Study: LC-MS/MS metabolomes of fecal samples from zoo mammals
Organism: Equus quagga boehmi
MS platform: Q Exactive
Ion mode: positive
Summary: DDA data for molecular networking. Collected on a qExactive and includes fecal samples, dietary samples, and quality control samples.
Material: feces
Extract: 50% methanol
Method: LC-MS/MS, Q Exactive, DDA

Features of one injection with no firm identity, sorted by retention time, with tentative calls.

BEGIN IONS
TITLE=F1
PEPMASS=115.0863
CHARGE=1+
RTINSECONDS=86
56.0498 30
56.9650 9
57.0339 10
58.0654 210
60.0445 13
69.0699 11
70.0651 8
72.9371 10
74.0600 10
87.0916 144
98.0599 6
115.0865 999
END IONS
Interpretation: Tentatively 1,3-Dimethyl-2-imidazolidinone, CN1CCN(C)C1=O (C5H10N2O, [M+H]+). Estimated probability 0.67.
Candidates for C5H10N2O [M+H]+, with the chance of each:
- 1,3-Dimethyl-2-imidazolidinone, CN1CCN(C)C1=O (0.67)
- 1-methylpiperazin-2-one, CN1CCNCC1=O (0.07)
- none of these (0.26)
Peak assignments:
- 115.0865 C5H11N2O+ (precursor)
- 87.0916 C4H11N2+ (CO lost)
- 74.0600 C3H8NO+ (C2H3N lost)
- 60.0445 C2H6NO+ (C3H5N lost)
- 58.0654 C3H8N+ (C2H3NO lost)
- 57.0339 C3H5O+ (C2H6N2 lost)
- 56.0498 C3H6N+ (C2H5NO lost)

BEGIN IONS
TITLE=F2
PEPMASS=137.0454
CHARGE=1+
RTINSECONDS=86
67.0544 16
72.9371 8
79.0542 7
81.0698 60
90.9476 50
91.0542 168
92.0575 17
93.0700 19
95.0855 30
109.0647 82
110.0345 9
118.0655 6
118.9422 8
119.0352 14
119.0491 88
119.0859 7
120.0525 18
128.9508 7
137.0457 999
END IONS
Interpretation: Ion formula C5H5N4O+; adduct and structure open.

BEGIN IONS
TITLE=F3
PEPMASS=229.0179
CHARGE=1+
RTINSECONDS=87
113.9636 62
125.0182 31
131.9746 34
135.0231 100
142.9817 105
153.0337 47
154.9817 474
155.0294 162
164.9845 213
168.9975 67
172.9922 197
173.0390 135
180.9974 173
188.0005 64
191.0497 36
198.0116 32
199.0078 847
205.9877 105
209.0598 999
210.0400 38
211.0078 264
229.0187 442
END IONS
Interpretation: Losses from the precursor: H2O to 211.0078, CH2O to 199.0078.

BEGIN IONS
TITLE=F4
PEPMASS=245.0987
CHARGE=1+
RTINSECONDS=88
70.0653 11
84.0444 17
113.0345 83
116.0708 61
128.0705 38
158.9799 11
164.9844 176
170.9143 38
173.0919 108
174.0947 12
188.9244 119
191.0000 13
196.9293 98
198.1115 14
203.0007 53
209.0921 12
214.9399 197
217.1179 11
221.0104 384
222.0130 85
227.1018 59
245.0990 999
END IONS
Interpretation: Ion formula probably C9H18NaO6+. This ion alone may not settle the call.

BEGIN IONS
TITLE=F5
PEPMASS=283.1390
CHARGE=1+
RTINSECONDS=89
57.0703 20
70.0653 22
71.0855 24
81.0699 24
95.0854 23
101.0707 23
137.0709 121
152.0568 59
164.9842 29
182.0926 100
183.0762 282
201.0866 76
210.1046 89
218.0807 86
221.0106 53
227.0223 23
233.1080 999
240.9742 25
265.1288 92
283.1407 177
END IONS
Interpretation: Ion formula probably C12H19N4O4+. The call may need more than this one scan. Much of the strong signal is not assigned to this ion.

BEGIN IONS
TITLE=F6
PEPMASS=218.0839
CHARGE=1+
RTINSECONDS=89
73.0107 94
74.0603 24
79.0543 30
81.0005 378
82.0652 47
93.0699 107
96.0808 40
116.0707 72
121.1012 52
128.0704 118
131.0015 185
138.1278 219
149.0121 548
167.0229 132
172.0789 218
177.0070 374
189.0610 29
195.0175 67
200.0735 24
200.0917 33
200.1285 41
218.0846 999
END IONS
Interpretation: Ion C9H16NO3S+, likely [M+H]+ of C9H15NO3S; structure open.

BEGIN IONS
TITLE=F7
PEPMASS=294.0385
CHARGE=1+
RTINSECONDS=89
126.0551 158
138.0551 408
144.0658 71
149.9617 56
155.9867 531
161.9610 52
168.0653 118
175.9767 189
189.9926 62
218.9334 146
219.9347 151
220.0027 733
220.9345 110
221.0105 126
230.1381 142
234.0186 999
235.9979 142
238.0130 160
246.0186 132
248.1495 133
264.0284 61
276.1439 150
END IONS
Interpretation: Probably not a sample metabolite as such: iron adduct ion, FeC9H18O7+. A better scan would help confirm this. Estimated probability 0.80.

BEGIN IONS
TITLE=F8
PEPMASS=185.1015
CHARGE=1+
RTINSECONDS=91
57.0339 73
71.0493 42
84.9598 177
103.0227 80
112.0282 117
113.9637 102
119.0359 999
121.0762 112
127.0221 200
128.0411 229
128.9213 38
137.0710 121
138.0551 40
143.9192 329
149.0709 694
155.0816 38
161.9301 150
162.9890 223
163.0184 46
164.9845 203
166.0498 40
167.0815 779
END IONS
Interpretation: By mass alone: 137.0710 C7H9N2O+, 57.0339 C3H5O+.

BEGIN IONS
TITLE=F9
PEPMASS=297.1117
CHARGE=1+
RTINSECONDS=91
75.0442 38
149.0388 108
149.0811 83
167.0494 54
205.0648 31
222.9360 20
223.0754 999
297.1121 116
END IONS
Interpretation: Candidate ion formulas, none certain: C18H17O4+ 0.77. If C18H17O4+: peaks explained: 223.0754 C15H11O2+, 167.0494 C12H7O+.

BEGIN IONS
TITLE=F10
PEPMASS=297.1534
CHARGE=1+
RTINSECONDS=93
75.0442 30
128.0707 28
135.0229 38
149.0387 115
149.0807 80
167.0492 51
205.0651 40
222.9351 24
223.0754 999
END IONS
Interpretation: Ion formula probably C12H25O8+. A better scan would help confirm this. Much of the strong signal is not assigned to this ion.

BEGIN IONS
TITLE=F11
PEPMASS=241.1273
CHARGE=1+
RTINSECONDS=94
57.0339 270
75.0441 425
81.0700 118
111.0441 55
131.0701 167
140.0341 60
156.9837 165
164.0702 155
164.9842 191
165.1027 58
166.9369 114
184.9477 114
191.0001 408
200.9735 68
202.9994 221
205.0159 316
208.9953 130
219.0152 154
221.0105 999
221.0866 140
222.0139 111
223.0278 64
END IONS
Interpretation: Ion C9H21O7+, likely [M+H]+ of C9H20O7; structure open. Much of the strong signal is not assigned to this ion.

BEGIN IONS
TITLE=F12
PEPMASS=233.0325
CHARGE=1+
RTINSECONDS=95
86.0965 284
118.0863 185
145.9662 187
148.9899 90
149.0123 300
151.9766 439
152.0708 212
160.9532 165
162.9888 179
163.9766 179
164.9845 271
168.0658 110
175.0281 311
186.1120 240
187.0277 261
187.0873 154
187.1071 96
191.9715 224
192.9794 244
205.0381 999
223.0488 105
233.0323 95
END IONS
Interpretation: Probably not a sample metabolite as such: iron adduct ion, FeC5H13N4O3+. Estimated probability 0.80.

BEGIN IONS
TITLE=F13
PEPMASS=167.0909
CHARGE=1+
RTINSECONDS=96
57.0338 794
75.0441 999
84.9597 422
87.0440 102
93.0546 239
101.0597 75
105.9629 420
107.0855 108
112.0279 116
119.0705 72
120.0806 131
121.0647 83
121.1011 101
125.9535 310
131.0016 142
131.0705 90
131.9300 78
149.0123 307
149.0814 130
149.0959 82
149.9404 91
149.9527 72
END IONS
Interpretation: Losses from the precursor: H2O to 149.0814. By mass alone: 119.0705 C5H11O3+, 101.0597 C5H9O2+, 93.0546 C3H9O3+, 75.0441 C3H7O2+.

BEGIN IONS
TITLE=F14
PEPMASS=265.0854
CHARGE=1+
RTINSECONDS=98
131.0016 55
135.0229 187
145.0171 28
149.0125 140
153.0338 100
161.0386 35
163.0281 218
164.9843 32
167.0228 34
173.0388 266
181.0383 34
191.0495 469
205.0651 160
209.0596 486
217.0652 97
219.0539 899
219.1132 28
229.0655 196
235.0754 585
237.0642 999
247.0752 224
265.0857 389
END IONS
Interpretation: Probably not a sample metabolite as such: calcium adduct ion, CaC12H16N3Na+. Estimated probability 0.75.

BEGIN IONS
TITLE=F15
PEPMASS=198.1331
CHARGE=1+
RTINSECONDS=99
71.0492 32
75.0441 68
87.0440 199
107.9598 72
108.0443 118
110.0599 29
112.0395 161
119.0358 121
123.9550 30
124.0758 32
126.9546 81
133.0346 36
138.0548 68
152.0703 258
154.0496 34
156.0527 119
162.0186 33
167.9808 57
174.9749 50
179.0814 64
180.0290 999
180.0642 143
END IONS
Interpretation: Ion formula C7H20NO5+; adduct and structure open. A better scan would help confirm this. Much of the strong signal is not assigned to this ion.

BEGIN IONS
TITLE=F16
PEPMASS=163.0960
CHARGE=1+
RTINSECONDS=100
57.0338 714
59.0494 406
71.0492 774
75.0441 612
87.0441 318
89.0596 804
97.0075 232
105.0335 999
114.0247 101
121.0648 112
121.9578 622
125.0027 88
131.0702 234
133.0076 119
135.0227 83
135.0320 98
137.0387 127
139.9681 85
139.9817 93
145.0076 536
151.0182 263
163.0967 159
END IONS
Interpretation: Ion formula C7H15O4+; adduct and structure open. This ion alone may not settle the call. Estimated probability 0.98.
Peak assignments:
- 163.0967 C7H15O4+ (precursor)
- 131.0702 C6H11O3+ (CH4O lost)
- 89.0596 C4H9O2+ (C3H6O2 lost)
- 87.0441 C4H7O2+ (C3H8O2 lost)
- 75.0441 C3H7O2+ (C4H8O2 lost)
- 71.0492 C4H7O+ (C3H8O3 lost)
- 59.0494 C3H7O+ (C4H8O3 lost)
- 57.0338 C3H5O+ (C4H10O3 lost)

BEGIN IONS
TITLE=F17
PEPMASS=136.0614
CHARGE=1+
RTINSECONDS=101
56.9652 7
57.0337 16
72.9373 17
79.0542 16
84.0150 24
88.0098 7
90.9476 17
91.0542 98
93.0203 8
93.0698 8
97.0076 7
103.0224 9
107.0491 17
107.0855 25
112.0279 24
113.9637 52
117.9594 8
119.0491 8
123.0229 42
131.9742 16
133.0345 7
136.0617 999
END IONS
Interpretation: Ion formula probably C5H6N5+.

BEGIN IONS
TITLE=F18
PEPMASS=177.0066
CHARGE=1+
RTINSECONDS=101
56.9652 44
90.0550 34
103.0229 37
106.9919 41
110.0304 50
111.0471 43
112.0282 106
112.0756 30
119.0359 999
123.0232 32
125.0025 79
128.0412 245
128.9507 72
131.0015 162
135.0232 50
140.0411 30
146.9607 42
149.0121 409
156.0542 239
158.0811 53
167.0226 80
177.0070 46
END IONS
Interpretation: Likely metal adduct ion. A better scan would help confirm this. Estimated probability 0.82.

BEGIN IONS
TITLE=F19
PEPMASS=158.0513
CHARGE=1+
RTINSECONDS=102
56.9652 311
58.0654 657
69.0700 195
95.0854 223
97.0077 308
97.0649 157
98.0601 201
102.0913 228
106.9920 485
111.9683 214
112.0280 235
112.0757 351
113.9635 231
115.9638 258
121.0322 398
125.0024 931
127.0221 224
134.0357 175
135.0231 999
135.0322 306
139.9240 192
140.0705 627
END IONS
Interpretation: By mass alone: 112.0757 C6H10NO+, 98.0601 C5H8NO+, 97.0649 C6H9O+.

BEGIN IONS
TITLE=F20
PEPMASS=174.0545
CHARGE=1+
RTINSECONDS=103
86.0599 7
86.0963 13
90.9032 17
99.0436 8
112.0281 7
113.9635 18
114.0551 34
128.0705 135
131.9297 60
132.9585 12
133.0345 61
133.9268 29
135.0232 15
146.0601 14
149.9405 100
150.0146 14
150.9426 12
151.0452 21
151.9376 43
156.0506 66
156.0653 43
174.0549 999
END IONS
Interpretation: Losses from the precursor: CO to 146.0601.

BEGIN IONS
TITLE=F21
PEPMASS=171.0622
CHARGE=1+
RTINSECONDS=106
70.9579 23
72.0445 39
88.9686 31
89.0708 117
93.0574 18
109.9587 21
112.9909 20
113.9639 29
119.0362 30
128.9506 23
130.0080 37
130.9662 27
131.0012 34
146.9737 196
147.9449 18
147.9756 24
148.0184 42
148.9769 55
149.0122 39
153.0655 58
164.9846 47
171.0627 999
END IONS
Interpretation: Ion formula C6H12NaO4+; adduct and structure open. This ion alone may not settle the call.

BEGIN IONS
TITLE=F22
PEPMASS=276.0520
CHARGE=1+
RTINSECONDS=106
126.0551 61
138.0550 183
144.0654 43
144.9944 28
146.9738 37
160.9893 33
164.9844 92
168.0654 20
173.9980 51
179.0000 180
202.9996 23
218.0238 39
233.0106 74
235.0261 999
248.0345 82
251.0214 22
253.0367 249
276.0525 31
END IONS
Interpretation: Likely metal adduct ion. Estimated probability 0.54.
